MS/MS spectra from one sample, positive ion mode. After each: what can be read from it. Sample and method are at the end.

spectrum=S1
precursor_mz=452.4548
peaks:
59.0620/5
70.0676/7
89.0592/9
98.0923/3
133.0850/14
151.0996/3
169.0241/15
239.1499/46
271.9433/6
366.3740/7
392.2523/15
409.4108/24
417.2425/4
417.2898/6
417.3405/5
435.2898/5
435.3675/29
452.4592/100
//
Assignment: Low-mass fragments fit 169.0241 C6H5N2O4+, 89.0592 C4H9O2+. Often a marker: 89.0592 (polyethylene glycol unit); isomers are possible. Retention 3.9 min.

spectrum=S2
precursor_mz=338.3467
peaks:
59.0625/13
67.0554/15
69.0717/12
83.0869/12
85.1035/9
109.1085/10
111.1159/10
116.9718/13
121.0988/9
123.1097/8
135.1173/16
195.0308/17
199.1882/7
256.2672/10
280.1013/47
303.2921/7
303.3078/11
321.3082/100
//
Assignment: Low-mass fragments fit 135.1173 C10H15+, 111.1159 C8H15+, 83.0869 C6H11+, 67.0554 C5H7+. Retention 3.9 min.

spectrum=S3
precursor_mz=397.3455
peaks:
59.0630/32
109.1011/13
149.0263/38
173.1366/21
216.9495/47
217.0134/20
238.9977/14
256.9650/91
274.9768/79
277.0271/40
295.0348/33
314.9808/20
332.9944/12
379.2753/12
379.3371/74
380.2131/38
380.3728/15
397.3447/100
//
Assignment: Precursor loses H2O to 379.3371. Low-mass fragments fit 109.1011 C8H13+. Retention 4.4 min.

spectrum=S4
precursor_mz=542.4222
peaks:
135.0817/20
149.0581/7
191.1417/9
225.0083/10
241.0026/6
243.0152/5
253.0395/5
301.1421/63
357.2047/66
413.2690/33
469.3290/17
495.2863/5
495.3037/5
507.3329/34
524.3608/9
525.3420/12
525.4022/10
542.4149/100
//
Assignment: Precursor loses NH3 to 525.4022. Low-mass fragments fit 135.0817 C9H11O+. Retention 4.7 min.

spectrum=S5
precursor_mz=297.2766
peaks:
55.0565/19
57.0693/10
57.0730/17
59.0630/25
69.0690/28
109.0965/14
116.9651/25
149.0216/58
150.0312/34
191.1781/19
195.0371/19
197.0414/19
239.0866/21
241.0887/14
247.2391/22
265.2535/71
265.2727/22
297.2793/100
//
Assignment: Ion C19H37O2+, likely [M+H]+ of C19H36O2; structure open. Much of the strong signal is not assigned to this ion. Retention 4.9 min.

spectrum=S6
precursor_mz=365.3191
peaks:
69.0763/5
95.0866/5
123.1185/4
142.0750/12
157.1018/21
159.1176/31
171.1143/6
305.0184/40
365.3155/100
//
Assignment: Low-mass fragments fit 159.1176 C12H15+, 157.1018 C12H13+, 95.0866 C7H11+. Retention 5.3 min.

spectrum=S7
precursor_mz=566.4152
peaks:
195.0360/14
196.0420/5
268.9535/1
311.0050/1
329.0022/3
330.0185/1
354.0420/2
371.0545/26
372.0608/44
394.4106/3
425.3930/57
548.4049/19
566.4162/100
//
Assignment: Tentatively the lipid LPE 24:0 (C29H60NO7P, [M+H]+). Retention 5.3 min.

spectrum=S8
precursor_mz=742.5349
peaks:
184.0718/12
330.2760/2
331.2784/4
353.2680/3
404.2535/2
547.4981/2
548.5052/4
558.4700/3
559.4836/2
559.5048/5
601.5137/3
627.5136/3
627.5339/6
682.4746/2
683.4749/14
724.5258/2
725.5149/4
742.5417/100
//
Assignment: Best ion formula, uncertain: C41H77NO8P+. Likely class: Glycerophospholipids. Retention 5.5 min.
Fragment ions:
  353.2680 C21H37O4+
  548.5052 C35H66NO3+ (C6H11O5P lost)
  559.4836 C33H68O4P+ (C8H9NO4 lost)
  627.5136 C37H72O5P+ (C4H5NO3 lost)
  724.5258 C41H75NO7P+ (H2O lost)
  725.5149 C41H74O8P+ (NH3 lost)
  742.5417 precursor

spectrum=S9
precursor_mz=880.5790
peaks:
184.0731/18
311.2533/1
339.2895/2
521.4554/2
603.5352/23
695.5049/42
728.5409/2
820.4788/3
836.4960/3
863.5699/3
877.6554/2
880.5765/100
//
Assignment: Best ion formula, uncertain: C45H85NO13P+. What was isolated is the M+2 isotope of that ion. Retention 5.8 min.

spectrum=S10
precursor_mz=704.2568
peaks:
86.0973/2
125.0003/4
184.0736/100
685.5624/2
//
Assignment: Tentative formulas, best first: C38H39N3NaO9+, score 0.08. Retention 5.9 min.

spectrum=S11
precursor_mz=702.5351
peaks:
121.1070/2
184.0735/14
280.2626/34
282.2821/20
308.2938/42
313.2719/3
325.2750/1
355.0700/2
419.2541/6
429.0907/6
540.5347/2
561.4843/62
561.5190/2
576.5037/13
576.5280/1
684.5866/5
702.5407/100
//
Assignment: Tentative formulas, best first: C39H77NO7P+, score 0.29. Retention 6.0 min.

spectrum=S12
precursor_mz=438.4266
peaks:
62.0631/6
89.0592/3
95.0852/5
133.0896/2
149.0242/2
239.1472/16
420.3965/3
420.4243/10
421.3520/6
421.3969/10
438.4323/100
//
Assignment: Best ion formula, uncertain: C28H56NO2+. Retention 6.1 min.

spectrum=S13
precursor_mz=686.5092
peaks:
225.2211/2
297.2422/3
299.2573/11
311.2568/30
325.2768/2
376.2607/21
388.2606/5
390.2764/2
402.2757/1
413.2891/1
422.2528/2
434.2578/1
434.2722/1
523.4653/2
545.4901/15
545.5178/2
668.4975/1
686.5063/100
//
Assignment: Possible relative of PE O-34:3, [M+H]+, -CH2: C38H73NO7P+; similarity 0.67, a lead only. Retention 6.4 min.

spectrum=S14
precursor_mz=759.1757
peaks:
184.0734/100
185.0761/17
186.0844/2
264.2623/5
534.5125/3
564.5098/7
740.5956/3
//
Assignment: Unassigned. Retention 6.6 min.

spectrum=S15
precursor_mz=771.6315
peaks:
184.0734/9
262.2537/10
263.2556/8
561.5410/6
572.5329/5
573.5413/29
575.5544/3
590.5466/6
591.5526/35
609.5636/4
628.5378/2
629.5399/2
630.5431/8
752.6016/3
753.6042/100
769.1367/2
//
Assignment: Tentatively the lipid SM 39:2;O2 (C44H87N2O6P, [M+H]+). Retention 6.8 min.
Fragment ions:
  184.0734 C5H15NO4P+
  262.2537 C18H32N+
  753.6042 C44H84NO6P+•

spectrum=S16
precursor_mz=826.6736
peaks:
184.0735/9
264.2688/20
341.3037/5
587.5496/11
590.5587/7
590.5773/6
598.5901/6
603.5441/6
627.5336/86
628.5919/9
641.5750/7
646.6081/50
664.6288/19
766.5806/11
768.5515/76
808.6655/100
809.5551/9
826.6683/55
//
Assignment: Ion C48H92NO9+, likely [M+H]+ of C48H91NO9; structure open. Likely class: Sphingolipids. Retention 7.0 min.
Fragment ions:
  264.2688 C18H34N+
  341.3037 C21H41O3+
  628.5919 C38H78NO5+ (C10H14O4 lost)
  641.5750 C39H77O6+ (C9H15NO3 lost)
  646.6081 C46H78O+•
  664.6288 C42H82NO4+ (C6H10O5 lost)
  808.6655 C48H90NO8+ (H2O lost)
  826.6683 precursor

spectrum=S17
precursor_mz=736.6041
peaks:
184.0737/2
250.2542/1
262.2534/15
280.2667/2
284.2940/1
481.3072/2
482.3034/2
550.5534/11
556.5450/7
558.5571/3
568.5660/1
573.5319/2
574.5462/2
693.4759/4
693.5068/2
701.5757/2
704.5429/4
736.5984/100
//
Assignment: Precursor loses H2O + NH3 to 701.5757, C6H12O6 to 556.5450. Retention 7.0 min.

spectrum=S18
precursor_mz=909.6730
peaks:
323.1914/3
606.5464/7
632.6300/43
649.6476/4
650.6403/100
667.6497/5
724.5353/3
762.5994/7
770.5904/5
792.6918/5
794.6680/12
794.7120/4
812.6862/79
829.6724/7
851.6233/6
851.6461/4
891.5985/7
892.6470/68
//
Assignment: Ion C48H97N2O11S+, likely [M+NH4]+ of C48H93NO11S; structure open. Retention 7.1 min.
Fragment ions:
  606.5464 C38H72NO4+
  792.6918 C45H94NO9+ (C3H3NO2S lost)
  794.6680 C44H92NO10+ (C4H5NOS lost)
  851.6233 C46H91O11S+ (C2H6N2 lost)

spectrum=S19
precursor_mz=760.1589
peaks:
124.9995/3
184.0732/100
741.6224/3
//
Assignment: Likely siloxane background ion. This scan alone may not settle the call. Retention 7.2 min.

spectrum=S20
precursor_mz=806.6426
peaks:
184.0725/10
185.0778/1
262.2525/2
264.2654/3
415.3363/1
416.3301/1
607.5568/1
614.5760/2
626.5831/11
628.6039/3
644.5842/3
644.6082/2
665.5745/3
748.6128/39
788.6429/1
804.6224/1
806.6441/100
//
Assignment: Best ion formula, uncertain: C46H89NNaO8+. Retention 7.4 min.

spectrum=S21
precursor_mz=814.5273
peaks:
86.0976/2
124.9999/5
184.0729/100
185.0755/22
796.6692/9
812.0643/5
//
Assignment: Best ion formula, uncertain: C47H77NO8P+. Retention 7.7 min.
Fragment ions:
  124.9999 C2H6O4P+
  184.0729 C5H15NO4P+

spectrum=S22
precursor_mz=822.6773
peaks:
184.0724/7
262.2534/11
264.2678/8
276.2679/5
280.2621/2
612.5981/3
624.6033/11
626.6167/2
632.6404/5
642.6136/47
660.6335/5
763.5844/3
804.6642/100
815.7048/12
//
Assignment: Composition C49H92NO8+; not identified further. Retention 7.8 min.

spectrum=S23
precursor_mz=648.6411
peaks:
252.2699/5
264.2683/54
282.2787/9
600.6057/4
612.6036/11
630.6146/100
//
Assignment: Tentative formulas, best first: C46H82N+, score 0.70. The first would be C46H78 as [M+NH4]+. If C46H82N+: fragments: 264.2683 C18H34N+, 252.2699 C17H34N+. Retention 8.0 min.

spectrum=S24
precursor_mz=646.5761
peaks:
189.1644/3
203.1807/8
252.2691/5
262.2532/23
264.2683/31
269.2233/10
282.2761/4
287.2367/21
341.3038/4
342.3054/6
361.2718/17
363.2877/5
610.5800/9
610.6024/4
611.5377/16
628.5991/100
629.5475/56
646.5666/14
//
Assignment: Composition C41H76NO4+; not identified further. Likely class: Glycerolipids. Retention 8.2 min.
Fragment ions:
  203.1807 C15H23+
  252.2691 C17H34N+
  262.2532 C18H32N+
  264.2683 C18H34N+
  287.2367 C20H31O+
  361.2718 C23H37O3+
  363.2877 C23H39O3+
  611.5377 C41H71O3+ (H2O + NH3 lost)
  629.5475 C41H73O4+ (NH3 lost)

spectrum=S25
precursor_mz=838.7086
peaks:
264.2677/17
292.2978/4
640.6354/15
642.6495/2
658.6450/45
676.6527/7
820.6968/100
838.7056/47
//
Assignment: Composition C50H96NO8+; not identified further. Retention 8.4 min.

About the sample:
Species named by the depositors: Mus musculus
Genotype: db/m control
Material: Sciatic Nerve
Method: positive ion mode
Health: control
Title: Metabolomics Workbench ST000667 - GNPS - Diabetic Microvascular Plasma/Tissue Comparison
